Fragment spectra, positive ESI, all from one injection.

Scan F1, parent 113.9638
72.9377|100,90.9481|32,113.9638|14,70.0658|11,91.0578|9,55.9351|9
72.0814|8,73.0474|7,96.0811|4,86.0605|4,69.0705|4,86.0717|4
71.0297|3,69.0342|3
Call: Likely iron adduct ion: FeC2H4NO+. RT 25 s.

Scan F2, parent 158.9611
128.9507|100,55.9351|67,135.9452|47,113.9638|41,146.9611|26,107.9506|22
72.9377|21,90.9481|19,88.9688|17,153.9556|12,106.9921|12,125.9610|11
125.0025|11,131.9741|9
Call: Likely inorganic or metal-containing ion. RT 3 s.

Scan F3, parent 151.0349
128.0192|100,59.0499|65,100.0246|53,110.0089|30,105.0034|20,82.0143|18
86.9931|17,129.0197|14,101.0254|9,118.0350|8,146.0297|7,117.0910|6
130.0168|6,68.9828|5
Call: Likely magnesium adduct ion: MgC5H7N2O2+. This scan alone may not settle the call. RT 43 s.

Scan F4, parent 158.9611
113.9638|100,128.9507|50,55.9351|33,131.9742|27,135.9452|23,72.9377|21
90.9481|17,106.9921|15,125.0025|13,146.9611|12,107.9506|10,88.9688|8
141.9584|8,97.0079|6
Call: Likely inorganic or metal-containing ion. RT 48 s.

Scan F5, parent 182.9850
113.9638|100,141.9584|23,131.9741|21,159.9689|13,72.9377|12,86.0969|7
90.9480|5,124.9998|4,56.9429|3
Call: Likely inorganic or metal-containing ion. RT 38 s.

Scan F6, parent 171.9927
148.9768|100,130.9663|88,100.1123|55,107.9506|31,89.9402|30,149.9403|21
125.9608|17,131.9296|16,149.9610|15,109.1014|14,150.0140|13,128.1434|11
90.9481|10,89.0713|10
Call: Likely inorganic or metal-containing ion. RT 57 s.

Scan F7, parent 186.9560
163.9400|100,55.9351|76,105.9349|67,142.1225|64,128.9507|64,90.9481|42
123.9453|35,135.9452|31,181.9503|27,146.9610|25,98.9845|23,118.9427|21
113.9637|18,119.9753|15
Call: Likely inorganic or metal-containing ion. RT 41 s.

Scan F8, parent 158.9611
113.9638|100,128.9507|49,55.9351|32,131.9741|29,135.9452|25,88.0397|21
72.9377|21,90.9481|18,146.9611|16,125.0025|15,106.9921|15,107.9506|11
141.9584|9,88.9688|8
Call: Likely inorganic or metal-containing ion. RT 27 s.

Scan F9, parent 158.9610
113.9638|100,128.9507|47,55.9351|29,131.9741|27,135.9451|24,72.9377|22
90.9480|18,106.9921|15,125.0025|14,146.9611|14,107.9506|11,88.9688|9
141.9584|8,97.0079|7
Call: Likely inorganic or metal-containing ion. RT 59 s.

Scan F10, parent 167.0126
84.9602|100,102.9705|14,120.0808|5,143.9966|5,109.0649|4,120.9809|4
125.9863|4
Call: Likely inorganic or metal-containing ion. RT 50 s.

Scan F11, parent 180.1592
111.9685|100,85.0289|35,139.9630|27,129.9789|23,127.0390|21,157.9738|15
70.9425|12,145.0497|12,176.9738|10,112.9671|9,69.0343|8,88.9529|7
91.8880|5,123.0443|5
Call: Likely inorganic or metal-containing ion. This scan alone may not settle the call. RT 49 s.

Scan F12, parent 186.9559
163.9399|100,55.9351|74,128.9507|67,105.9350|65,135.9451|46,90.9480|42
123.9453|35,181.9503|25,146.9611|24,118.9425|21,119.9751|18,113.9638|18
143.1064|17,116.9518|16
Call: Likely inorganic or metal-containing ion. RT 58 s.

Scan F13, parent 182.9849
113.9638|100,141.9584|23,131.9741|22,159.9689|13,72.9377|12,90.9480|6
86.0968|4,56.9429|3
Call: Likely inorganic or metal-containing ion. RT 48 s.

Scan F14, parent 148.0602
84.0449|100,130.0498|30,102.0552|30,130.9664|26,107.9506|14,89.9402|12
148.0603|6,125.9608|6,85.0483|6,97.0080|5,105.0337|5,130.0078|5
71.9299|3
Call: Losses from the precursor: H2O to 130.0498, CH2O2 to 102.0552, CH2O2 + H2O to 84.0449. [M+H]+ of C5H9NO4, probably glutamic acid, NC(CCC(=O)O)C(=O)O. This scan alone may not settle the call. RT 47 s.
Candidates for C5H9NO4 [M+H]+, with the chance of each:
- glutamic acid, NC(CCC(=O)O)C(=O)O 0.88
- something else 0.12

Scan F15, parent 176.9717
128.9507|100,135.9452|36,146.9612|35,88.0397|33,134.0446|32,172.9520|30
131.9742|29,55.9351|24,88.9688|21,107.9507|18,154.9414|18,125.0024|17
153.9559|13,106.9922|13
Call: Likely inorganic or metal-containing ion. RT 55 s.

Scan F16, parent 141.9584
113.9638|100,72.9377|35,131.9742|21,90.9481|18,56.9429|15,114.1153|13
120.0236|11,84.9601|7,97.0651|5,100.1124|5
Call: Likely inorganic or metal-containing ion. RT 45 s.

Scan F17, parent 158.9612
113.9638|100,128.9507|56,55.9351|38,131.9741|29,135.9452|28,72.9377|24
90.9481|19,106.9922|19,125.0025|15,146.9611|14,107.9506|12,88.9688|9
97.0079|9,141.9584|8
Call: Likely inorganic or metal-containing ion. RT 38 s.

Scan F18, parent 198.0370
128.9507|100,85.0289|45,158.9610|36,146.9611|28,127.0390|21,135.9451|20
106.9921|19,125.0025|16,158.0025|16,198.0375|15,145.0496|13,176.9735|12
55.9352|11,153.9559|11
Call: Best ion formula, uncertain: C6H9NNaO5+. This scan alone may not settle the call. Some main peaks are unassigned, so the spectrum may be mixed. RT 31 s.

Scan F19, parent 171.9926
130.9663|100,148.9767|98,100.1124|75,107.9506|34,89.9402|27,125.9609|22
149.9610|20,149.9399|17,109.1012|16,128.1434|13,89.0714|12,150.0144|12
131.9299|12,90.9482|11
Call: Likely inorganic or metal-containing ion. RT 47 s.

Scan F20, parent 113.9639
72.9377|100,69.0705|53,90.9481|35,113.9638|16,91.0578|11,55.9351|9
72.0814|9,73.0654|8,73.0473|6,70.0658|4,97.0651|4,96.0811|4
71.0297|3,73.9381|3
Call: Likely iron adduct ion: FeC2H4NO+. This scan alone may not settle the call. RT 50 s.

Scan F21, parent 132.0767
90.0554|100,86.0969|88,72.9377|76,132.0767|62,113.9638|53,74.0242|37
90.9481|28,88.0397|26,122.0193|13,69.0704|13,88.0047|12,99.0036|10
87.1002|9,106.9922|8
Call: Tentatively Creatine, CN(CC(=O)O)C(=N)N (C4H9N3O2, [M+H]+). Some main peaks are unassigned, so the spectrum may be mixed. RT 50 s.

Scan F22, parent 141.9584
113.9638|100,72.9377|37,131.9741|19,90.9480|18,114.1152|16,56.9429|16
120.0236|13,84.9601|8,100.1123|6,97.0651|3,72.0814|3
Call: Likely inorganic or metal-containing ion. RT 35 s.

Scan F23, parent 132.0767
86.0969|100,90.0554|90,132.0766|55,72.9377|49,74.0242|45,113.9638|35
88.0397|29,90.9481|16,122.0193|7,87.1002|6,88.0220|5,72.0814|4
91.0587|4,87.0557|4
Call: Fragment formulas: 90.0554 C3H8NO2+, 88.0397 C3H6NO2+, 74.0242 C2H4NO2+. Ion formula C4H10N3O2+; adduct and structure open. RT 38 s.

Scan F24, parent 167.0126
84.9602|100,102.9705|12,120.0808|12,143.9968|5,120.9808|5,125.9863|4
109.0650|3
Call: Likely calcium adduct ion: CaC5H7N2O2+. RT 40 s.

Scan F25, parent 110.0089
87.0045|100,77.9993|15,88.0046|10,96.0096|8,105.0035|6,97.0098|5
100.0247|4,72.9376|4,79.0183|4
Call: Likely magnesium adduct ion: MgC3H4NO2+. RT 52 s.

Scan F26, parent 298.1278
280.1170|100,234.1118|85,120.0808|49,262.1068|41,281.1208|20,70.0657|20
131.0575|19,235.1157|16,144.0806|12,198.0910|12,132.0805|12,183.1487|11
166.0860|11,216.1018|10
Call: Losses from the precursor: 2 H2O to 262.1068, CH2O2 + H2O to 234.1118, C5H8O4 to 166.0860. C14H20NO6+; most likely C14H19NO6 as [M+H]+. No structure assigned. RT 43 s.

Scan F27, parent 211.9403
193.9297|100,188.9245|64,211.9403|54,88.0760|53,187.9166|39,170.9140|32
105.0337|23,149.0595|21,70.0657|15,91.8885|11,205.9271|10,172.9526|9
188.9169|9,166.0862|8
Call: Likely inorganic or metal-containing ion. RT 41 s.

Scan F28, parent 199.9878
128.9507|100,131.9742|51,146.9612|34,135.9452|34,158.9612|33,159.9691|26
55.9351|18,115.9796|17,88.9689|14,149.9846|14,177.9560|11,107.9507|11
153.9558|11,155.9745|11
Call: Likely inorganic or metal-containing ion. RT 51 s.

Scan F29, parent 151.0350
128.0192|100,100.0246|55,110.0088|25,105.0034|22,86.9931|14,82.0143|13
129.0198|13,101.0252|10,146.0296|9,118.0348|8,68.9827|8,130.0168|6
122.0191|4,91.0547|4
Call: Likely magnesium adduct ion: MgC5H7N2O2+. RT 64 s.

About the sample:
Sample origin: Homo sapiens
Acquired on: Q Exactive
Study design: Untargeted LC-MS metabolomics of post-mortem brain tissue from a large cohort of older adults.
This injection: material: brain tissue
Study: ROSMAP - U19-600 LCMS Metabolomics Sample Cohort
